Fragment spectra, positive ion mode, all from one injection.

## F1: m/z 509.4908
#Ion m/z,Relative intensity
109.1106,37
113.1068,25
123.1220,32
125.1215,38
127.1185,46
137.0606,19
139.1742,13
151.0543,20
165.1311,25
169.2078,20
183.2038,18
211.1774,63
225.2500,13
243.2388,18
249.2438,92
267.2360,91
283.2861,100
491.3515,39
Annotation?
By mass alone: 113.1068 C6H13N2+. RT 28.7 min.

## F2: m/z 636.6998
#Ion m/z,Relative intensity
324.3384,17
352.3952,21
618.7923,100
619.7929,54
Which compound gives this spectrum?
Reads as inorganic or metal-containing ion. A better scan would help confirm this. Confidence 0.78. RT 28.4 min.

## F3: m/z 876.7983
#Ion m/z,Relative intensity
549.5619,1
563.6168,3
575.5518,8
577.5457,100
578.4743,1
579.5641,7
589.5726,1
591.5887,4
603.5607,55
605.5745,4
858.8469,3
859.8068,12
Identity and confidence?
Ion formula probably C55H106NO6+. A better scan would help confirm this. RT 28.7 min.

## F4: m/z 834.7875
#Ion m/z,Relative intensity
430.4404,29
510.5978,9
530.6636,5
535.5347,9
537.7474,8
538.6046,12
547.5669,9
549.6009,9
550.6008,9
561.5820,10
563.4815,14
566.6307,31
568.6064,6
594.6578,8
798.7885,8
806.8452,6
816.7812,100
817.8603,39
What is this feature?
Likely formula C53H103NO5 ([M+H]+, ion C53H104NO5+). Likely class: Fatty Acyls. Confidence 0.75. RT 28.8 min.
Peaks:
  430.4404 = C30H56N+
  816.7812 = C53H102NO4+ loss of H2O
Possible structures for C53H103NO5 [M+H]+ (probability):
  CCCCCCC=CCCCCCCCC(=O)OCCCCCCCCCCCCCCCCCCCCCC(=O)NC(CO)C(O)CCCCCCCCCCCC, p=4%
  CCCCCCCCCCCCCCCCC(=O)OCCCCCCCCC=CCCCCCCCCCC(=O)NC(CO)C(O)CCCCCCCCCCCCC, p=4%
  CCCCCCC=CCCCCCCCC(=O)OCCCCCCCCCCCCCCCCCCCCCCC(=O)NC(CO)C(O)CCCCCCCCCCC, p=3%
  CCCCCCCCCCCCCCCCC(=O)OCCCCCCCCCC=CCCCCCCCC(=O)NC(CO)C(O)CCCCCCCCCCCCCC, p=3%
  not listed, p=86%

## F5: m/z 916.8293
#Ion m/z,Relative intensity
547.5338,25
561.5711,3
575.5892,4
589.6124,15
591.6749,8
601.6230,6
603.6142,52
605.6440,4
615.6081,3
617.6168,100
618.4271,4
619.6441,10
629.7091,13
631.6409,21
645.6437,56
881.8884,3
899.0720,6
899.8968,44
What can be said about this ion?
Ion formula probably C58H110NO6+. RT 28.6 min.

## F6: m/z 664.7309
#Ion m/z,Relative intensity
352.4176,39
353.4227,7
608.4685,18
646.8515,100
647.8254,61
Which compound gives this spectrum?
Reads as inorganic or metal-containing ion. Confidence 0.80. RT 29.0 min.

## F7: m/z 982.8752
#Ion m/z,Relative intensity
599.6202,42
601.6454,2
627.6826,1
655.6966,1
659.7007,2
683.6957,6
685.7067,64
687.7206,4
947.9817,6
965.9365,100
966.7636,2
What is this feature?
Ion formula probably C63H116NO6+. RT 29.0 min.

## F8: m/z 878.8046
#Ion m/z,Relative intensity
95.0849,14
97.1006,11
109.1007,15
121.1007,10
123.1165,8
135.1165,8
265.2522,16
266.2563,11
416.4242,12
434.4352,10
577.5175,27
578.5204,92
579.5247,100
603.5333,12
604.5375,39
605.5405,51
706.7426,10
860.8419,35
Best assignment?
Ion formula probably C55H106NO6+. What was isolated is the M+2 isotope of that ion. RT 28.4 min.

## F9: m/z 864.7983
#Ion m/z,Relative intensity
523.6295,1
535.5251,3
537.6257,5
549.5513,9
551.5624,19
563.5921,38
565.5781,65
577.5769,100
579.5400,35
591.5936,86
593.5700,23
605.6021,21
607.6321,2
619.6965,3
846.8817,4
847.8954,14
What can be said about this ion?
Ion formula probably C54H106NO6+. A better scan would help confirm this. Confidence 0.75. RT 28.7 min.

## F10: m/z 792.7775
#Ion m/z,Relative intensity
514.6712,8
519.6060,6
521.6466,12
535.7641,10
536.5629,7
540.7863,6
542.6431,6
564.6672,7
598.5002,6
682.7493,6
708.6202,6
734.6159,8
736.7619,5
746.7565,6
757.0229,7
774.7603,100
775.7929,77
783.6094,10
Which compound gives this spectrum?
Ion formula probably C51H102NO4+. RT 29.0 min.

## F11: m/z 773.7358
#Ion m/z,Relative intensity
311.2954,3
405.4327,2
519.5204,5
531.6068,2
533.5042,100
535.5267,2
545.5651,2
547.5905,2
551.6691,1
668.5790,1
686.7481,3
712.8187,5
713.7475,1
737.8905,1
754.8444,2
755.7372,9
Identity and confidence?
Ion formula probably C51H97O4+. This ion alone may not settle the call. Much of the strong signal is not assigned to this ion. RT 28.5 min.

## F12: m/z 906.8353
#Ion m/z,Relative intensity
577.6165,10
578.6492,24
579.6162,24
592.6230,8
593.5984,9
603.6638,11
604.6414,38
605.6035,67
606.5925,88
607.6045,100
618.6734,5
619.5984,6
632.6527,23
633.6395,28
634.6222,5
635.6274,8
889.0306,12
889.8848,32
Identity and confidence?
Composition C57H110NO6+; not identified further. What was isolated is the M+2 isotope of that ion. RT 28.9 min.

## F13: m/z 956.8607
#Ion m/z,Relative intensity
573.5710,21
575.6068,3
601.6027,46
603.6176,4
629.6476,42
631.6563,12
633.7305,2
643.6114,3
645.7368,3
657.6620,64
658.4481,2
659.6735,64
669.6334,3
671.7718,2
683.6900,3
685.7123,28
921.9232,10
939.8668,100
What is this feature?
Ion formula probably C61H114NO6+. RT 29.0 min.

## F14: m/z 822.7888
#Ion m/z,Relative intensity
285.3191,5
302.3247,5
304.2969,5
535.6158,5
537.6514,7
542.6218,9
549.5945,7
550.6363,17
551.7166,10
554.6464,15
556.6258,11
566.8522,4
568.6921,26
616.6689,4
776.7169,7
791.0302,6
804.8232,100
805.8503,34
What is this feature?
Ion formula probably C52H104NO5+. A better scan would help confirm this. RT 28.9 min.

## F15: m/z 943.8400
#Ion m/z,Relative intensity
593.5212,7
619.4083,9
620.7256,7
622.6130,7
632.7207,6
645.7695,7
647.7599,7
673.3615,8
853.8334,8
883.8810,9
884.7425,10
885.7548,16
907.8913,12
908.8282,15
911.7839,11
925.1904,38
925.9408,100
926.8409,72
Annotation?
Ion formula probably C59H111N2O6+. This ion alone may not settle the call. RT 28.4 min.

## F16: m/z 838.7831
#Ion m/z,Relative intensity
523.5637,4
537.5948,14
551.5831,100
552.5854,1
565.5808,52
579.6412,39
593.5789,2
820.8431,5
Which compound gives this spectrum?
Composition C52H104NO6+; not identified further. RT 28.3 min.

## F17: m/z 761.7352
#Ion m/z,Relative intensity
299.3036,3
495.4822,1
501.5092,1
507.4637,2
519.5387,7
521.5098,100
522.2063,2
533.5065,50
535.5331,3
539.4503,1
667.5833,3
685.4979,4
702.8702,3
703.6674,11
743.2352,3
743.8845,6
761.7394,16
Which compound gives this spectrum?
Ion formula probably C50H97O4+. A better scan would help confirm this. Much of the strong signal is not assigned to this ion. RT 28.7 min.

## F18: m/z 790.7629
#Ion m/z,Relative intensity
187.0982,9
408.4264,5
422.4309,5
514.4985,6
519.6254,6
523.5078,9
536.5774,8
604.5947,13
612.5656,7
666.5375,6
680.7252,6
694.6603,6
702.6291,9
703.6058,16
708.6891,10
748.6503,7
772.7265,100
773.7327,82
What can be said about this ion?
Ion formula probably C51H100NO4+. Confidence 0.53. RT 28.5 min.
Peaks:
  523.5078 = C34H67O3+
  536.5774 = C36H74NO+
  680.7252 = C45H94NO2+
  772.7265 = C51H96O4+•
  773.7327 = C51H97O4+ loss of NH3

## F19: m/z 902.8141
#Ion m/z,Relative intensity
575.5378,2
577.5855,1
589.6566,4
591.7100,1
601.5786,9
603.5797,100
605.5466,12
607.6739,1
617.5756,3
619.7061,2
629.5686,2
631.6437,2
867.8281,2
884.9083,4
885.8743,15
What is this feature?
Ion formula probably C57H108NO6+. RT 28.8 min.

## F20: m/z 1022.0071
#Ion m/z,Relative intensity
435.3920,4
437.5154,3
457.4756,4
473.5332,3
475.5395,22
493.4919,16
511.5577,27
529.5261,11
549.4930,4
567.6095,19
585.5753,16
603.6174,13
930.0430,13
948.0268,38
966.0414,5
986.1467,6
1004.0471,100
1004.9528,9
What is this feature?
Ion formula probably C66H133O6+. A better scan would help confirm this. Much of the strong signal is not assigned to this ion. RT 29.0 min.

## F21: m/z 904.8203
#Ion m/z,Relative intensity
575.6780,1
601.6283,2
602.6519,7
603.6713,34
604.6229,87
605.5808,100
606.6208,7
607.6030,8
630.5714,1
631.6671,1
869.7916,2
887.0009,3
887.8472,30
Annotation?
Composition C57H108NO6+; not identified further. What was isolated is the M+2 isotope of that ion. RT 28.5 min.

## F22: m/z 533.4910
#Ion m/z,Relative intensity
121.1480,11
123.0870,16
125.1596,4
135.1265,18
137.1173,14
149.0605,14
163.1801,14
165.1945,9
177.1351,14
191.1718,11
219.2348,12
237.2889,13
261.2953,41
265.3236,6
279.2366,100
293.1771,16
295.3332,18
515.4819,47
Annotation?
Ion formula probably C35H65O3+. A better scan would help confirm this. Much of the strong signal is not assigned to this ion. RT 28.5 min.

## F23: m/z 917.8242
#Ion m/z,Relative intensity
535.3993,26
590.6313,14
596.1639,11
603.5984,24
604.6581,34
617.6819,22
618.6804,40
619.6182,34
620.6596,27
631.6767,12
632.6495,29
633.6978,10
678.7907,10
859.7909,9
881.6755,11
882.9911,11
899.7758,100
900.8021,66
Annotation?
Ion formula probably C57H109N2O6+. This ion alone may not settle the call. RT 28.4 min.

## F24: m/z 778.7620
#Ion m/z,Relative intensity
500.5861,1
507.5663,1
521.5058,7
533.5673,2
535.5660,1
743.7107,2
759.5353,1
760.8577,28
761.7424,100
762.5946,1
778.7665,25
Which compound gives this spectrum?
Ion formula probably C50H100NO4+. A better scan would help confirm this. RT 28.7 min.

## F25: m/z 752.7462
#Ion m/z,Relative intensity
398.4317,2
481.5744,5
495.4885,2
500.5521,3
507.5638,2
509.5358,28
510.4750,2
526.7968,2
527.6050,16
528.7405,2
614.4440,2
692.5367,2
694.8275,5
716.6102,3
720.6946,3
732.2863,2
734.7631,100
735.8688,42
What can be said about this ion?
Ion formula probably C48H98NO4+. A better scan would help confirm this. RT 28.7 min.

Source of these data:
Source given for the study: soil microbial community
Acquired on: LTQ Orbitrap Velos Pro
Material: arid grassland soil
Treatment: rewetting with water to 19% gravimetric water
Method: LC-MS/MS positive mode, reversed-phase lipidomics
Time: 10 min after wet-up
Title: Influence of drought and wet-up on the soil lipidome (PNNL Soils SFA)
